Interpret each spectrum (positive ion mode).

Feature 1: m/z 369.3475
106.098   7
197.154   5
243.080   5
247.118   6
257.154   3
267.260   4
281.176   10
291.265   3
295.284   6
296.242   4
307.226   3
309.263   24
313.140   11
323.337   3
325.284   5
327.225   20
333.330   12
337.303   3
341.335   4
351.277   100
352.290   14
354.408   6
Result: Best ion formula, uncertain: C22H45N2O2+. Another ion of the same compound would help confirm this. Much of the strong signal is not assigned to this ion. It comes off at 1225 s.

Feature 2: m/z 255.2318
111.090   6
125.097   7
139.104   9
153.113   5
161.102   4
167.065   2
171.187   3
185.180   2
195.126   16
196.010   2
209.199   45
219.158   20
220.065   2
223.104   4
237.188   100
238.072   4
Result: The ion is C16H31O2+. A better scan would help confirm this. Much of the strong signal is not assigned to this ion. It comes off at 1194 s.

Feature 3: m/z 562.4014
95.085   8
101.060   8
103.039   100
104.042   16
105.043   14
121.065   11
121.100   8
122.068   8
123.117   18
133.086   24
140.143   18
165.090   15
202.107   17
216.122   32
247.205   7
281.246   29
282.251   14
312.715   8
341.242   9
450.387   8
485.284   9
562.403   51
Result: By mass alone: 140.143 C9H18N+, 123.117 C9H15+, 103.039 C4H7O3+, 95.085 C7H11+. No formula scored well. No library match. It comes off at 1190 s.

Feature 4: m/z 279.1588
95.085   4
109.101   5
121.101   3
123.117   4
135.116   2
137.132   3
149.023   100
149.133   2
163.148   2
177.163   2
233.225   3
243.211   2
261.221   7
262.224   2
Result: Likely formula C16H22O4 ([M+H]+, ion C16H23O4+). Class: Benzene and substituted derivatives. It comes off at 1268 s.
Annotated peaks: 95.085 C7H11+; 109.101 C8H13+; 149.023 C8H5O3+
Chance of each structure for C16H22O4 [M+H]+: Dibutyl phthalate, CCCCOC(=O)c1ccccc1C(=O)OCCCC: 30%; Diisobutyl phthalate, CC(C)COC(=O)c1ccccc1C(=O)OCC(C)C: 7%; MEHP, CCCCC(CC)COC(=O)c1ccccc1C(=O)O: 5%; something else: 58%

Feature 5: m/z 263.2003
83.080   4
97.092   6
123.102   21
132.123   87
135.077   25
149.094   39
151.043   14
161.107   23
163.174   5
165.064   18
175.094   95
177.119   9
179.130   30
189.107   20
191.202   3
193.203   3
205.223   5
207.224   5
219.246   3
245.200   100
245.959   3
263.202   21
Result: The ion is C17H27O2+. A better scan would help confirm this. Much of the strong signal is not assigned to this ion. It comes off at 1238 s.

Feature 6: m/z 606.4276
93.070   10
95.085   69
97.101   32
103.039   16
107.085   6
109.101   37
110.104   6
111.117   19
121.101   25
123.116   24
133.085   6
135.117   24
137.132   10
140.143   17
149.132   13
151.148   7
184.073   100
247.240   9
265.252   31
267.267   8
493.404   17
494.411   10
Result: By mass alone: 151.148 C11H19+, 140.143 C9H18N+, 137.132 C10H17+, 135.117 C10H15+, 123.116 C9H15+, 121.101 C9H13+, 111.117 C8H15+, 109.101 C8H13+, 107.085 C8H11+, 103.039 C4H7O3+, 97.101 C7H13+, 95.085 C7H11+, 93.070 C7H9+. Formula candidates: C35H61NO5P+ (100% of fragment height). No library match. It comes off at 1216 s.

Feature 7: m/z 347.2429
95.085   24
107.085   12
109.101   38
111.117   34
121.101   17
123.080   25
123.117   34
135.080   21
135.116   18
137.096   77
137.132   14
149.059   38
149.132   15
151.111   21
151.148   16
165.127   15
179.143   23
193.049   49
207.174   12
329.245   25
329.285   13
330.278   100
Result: By mass alone: 151.148 C11H19+, 149.132 C11H17+, 137.132 C10H17+, 123.117 C9H15+, 121.101 C9H13+, 111.117 C8H15+, 109.101 C8H13+, 107.085 C8H11+, 95.085 C7H11+. No formula scored well. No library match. It comes off at 1250 s.

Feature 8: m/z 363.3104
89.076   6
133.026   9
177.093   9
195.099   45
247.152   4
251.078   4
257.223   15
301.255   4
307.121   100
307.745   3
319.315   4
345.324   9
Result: Best ion formula, uncertain: C20H43O5+. A better scan would help confirm this. Much of the strong signal is not assigned to this ion. It comes off at 1261 s.

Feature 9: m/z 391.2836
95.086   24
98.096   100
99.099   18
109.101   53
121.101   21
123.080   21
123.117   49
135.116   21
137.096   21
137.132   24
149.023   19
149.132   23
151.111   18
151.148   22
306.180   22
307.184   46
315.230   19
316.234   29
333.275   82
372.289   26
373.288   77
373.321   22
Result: Best ion formula, uncertain: C24H39O4+. It comes off at 1167 s.
Annotated peaks: 95.086 C7H11+; 109.101 C8H13+; 121.101 C9H13+; 123.080 C8H11O+; 123.117 C9H15+; 135.116 C10H15+; 137.096 C9H13O+; 137.132 C10H17+; 149.023 C8H5O3+; 149.132 C11H17+; 151.111 C10H15O+; 151.148 C11H19+; 315.230 C21H31O2+
Chance of each structure: Tasnemoxide A, CC1=C(CCC(C)(O)C=CCC2(C)CCC(C(C)C(=O)O)OO2)C(C)(C)CCC1 as [M+H-H2O]+: 14%; CC(C)=CCCC(C)=CCCC(C)=CCCC(C)=CCOC(=O)CCC(=O)O as [M+H]+: 4%; something else: 82%

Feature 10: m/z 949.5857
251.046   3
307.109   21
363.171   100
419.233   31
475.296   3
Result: Best ion formula, uncertain: C56H87O8P2+. It comes off at 1273 s.
Chance of each structure for C28H43O4P [2M+H]+: bis(2,4-ditert-butylphenyl) hydrogen phosphate, CC(C)(C)c1ccc(OP(=O)(O)Oc2ccc(C(C)(C)C)cc2C(C)(C)C)c(C(C)(C)C)c1: 30%; something else: 70%

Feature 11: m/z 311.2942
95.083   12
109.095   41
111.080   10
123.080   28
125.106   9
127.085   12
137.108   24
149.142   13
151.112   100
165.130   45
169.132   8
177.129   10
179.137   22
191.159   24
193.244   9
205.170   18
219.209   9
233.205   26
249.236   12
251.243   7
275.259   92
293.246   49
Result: Best ion formula, uncertain: C20H39O2+. Much of the strong signal is not assigned to this ion. It comes off at 1205 s.

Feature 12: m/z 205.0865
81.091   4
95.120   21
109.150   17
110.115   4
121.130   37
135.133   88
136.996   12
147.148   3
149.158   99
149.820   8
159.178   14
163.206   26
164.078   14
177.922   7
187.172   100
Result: The ion is C12H13O3+. A better scan would help confirm this. Much of the strong signal is not assigned to this ion. It comes off at 1283 s.

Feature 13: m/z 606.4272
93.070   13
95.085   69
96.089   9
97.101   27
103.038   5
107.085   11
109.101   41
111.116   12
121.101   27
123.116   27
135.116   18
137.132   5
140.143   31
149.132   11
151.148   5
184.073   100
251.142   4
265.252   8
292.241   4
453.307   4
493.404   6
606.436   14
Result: By mass alone: 151.148 C11H19+, 149.132 C11H17+, 140.143 C9H18N+, 135.116 C10H15+, 123.116 C9H15+, 121.101 C9H13+, 111.116 C8H15+, 109.101 C8H13+, 107.085 C8H11+, 97.101 C7H13+, 95.085 C7H11+, 93.070 C7H9+. Formula candidates: C35H61NO5P+ (94% of fragment height). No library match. It comes off at 1278 s.

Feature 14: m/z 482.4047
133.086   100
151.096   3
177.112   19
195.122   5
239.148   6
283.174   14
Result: Likely formula C25H52O7 ([M+NH4]+, ion C25H56NO7+). Class: Organooxygen compounds. It comes off at 1264 s.
Annotated peaks: 195.122 C8H19O5+; 239.148 C10H23O6+; 283.174 C12H27O7+
Chance of each structure for C25H52O7 [M+NH4]+: CCCCCCCCCCCCCOCCOCCOCCOCCOCCOCCO: 24%; CCCCCCCCCCCC(C)OCCOCCOCCOCCOCCOCCO (in silico): 8%; something else: 68%

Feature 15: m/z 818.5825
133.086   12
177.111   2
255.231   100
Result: Tentatively CCCCCCCCCCCCCC(=O)OCCOCCOCCOCCOCCOCCOCCOCCOCCOCCOCCOCCOCCO or a related isomer (C40H80O15, [M+NH4]+). Class: Fatty Acyls. It comes off at 1198 s.
Annotated peaks: 133.086 C6H13O3+; 255.231 C16H31O2+
Chance of each structure for C40H80O15 [M+NH4]+: CCCCCCCCCCCCCC(=O)OCCOCCOCCOCCOCCOCCOCCOCCOCCOCCOCCOCCOCCO: 45%; something else: 55%

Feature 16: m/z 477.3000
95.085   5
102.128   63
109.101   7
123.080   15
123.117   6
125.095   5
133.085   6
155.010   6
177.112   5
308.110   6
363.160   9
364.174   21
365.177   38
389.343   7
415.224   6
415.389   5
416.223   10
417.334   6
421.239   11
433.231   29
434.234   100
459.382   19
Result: Losses from the precursor: C4H8 to 421.239. By mass alone: 123.117 C9H15+, 109.101 C8H13+, 102.128 C6H16N+. No formula scored well. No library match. It comes off at 1274 s.

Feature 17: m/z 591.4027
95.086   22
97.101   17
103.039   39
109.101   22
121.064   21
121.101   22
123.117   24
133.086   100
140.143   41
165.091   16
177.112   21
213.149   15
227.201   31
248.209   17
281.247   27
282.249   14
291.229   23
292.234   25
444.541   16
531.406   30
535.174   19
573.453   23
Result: By mass alone: 140.143 C9H18N+, 123.117 C9H15+, 121.101 C9H13+, 109.101 C8H13+, 103.039 C4H7O3+, 97.101 C7H13+, 95.086 C7H11+. No formula scored well. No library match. It comes off at 1226 s.

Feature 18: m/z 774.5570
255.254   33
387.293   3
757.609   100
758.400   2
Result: The ion is C38H80NO14+. A better scan would help confirm this. Much of the strong signal is not assigned to this ion. It comes off at 1212 s.

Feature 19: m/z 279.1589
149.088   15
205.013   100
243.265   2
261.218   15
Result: The ion is C16H23O4+. A better scan would help confirm this. Much of the strong signal is not assigned to this ion. It comes off at 1206 s.

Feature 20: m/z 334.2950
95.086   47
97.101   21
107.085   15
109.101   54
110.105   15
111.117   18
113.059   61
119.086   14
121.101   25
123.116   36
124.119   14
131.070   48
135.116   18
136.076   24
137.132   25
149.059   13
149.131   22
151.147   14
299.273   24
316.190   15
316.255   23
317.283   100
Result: By mass alone: 123.116 C9H15+, 119.086 C9H11+, 111.117 C8H15+, 109.101 C8H13+, 107.085 C8H11+, 97.101 C7H13+, 95.086 C7H11+. No formula scored well. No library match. It comes off at 1189 s.

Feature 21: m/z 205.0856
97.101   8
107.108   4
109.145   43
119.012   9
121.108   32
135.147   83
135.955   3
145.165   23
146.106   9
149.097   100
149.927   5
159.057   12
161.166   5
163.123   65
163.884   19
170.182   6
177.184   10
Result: The ion is C12H13O3+. A better scan would help confirm this. Much of the strong signal is not assigned to this ion. It comes off at 1220 s.

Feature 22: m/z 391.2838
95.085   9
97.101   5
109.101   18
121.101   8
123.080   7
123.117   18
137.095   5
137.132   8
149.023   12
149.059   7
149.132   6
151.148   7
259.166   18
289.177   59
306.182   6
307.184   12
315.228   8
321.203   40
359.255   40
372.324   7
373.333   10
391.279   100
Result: By mass alone: 151.148 C11H19+, 149.132 C11H17+, 137.132 C10H17+, 123.117 C9H15+, 121.101 C9H13+, 109.101 C8H13+, 97.101 C7H13+, 95.085 C7H11+. No formula scored well. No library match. It comes off at 1262 s.

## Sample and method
Sample origin: Homo sapiens
MS platform: LTQ Orbitrap Velos
Study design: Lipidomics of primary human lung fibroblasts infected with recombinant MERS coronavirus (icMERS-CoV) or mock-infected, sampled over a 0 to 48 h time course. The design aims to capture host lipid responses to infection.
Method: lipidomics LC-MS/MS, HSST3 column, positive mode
Time: 48 h
Material: primary lung fibroblasts
Treatment: icMERS-CoV infection
Project: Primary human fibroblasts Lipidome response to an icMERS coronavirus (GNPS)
